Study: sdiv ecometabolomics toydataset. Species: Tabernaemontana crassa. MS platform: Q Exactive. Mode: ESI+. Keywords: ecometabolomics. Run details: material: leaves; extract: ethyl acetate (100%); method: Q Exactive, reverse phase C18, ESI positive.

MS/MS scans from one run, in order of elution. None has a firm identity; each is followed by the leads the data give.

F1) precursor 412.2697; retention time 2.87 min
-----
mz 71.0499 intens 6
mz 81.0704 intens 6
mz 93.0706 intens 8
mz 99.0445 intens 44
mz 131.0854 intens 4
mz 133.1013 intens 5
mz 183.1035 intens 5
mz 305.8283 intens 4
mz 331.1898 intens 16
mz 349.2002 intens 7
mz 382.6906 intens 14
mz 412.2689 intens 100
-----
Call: Assigned ions: 349.2002 C20H29O5+, 331.1898 C20H27O4+, 99.0445 C5H7O2+, 93.0706 C7H9+. Ion formula probably C22H38NO6+. Confidence 0.66.

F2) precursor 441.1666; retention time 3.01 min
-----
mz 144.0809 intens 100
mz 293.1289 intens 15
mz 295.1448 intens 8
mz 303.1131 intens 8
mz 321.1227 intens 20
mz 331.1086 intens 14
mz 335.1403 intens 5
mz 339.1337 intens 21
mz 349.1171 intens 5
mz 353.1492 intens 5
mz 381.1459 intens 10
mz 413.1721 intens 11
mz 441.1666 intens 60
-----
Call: Losses from the precursor: CO to 413.1721. Main product ions: 413.1721 C22H25N2O6+, 339.1337 C19H19N2O4+, 331.1086 C20H15N2O3+, 321.1227 C19H17N2O3+, 293.1289 C18H17N2O2+, 144.0809 C10H10N+. C23H25N2O7+; most likely C23H24N2O7 as [M+H]+. No structure assigned. Confidence 0.82.
Possible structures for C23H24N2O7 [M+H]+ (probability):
- COC(=O)CN1C(=O)C2(C(C(=O)OC)=C(N)OC3=C2C(=O)CC(C)(C)C3)c2ccccc21 (0.08)
- COC(=O)C1C(OC(C)=O)CCC2C(=O)N3CCc4c([nH]c5ccccc45)C(=O)C3(O)C21 (in silico) (0.05)
- other (0.87)

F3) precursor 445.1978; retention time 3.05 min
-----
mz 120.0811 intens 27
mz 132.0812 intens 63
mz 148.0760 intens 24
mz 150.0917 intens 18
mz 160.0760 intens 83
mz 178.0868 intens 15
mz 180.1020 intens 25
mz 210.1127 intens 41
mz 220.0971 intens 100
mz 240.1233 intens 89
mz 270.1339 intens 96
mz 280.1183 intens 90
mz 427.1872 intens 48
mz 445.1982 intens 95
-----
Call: Losses from the precursor: H2O to 427.1872. Fragments: 270.1339 C13H20NO5+, 220.0971 C12H14NO3+. Ion formula probably C23H29N2O7+. Confidence 0.54.

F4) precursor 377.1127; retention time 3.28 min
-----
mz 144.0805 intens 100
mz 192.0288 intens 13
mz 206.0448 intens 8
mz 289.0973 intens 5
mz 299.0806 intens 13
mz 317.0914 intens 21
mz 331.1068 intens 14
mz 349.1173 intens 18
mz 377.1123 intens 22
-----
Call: Losses from the precursor: CO to 349.1173, CH2O2 to 331.1068, C2H4O2 to 317.0914. Ranked ion formulas (unconfirmed): C21H17N2O5+ (100% of fragment height); C14H22N2O8P+ (100% of fragment height); C13H21N4O7S+ (100% of fragment height). If right, neutral C21H16N2O5, [M+H]+. Under C21H17N2O5+: fragment formulas: 349.1173 C20H17N2O4+, 331.1068 C20H15N2O3+, 317.0914 C19H13N2O3+, 144.0805 C10H10N+. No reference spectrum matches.

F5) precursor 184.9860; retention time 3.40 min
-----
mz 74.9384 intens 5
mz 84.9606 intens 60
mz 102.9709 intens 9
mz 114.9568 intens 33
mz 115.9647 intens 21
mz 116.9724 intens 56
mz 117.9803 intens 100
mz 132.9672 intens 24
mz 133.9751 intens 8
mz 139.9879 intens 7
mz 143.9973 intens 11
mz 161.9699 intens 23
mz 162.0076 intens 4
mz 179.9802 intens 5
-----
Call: Reads as inorganic or metal-containing ion. Confidence 0.80.

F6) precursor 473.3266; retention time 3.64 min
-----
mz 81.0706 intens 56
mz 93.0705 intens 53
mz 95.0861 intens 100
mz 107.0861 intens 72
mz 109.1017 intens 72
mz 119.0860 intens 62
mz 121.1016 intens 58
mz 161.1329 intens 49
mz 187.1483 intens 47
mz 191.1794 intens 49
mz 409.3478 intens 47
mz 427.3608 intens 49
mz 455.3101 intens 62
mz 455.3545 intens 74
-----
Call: Low-mass fragments fit 119.0860 C9H11+, 109.1017 C8H13+, 107.0861 C8H11+, 95.0861 C7H11+, 81.0706 C6H9+. No formula scored well. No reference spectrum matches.

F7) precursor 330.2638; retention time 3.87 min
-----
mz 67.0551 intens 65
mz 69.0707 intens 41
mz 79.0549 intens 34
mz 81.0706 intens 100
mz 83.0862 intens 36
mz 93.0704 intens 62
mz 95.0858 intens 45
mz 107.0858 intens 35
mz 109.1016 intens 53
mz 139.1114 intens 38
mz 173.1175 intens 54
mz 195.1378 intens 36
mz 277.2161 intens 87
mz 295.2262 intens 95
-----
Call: Losses from the precursor: H2O + NH3 to 295.2262. C18H36NO4+; most likely C18H32O4 as [M+NH4]+. No structure assigned. This scan alone may not settle the call. Confidence 0.86.

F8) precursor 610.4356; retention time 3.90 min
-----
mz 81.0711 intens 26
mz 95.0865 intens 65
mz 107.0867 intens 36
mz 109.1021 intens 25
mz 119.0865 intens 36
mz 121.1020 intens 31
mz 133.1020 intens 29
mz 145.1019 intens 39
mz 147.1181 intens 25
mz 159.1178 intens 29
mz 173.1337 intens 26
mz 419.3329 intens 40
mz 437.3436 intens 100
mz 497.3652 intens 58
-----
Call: Low-mass fragments fit 145.1019 C11H13+, 133.1020 C10H13+, 119.0865 C9H11+, 107.0867 C8H11+, 95.0865 C7H11+. No formula scored well. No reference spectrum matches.
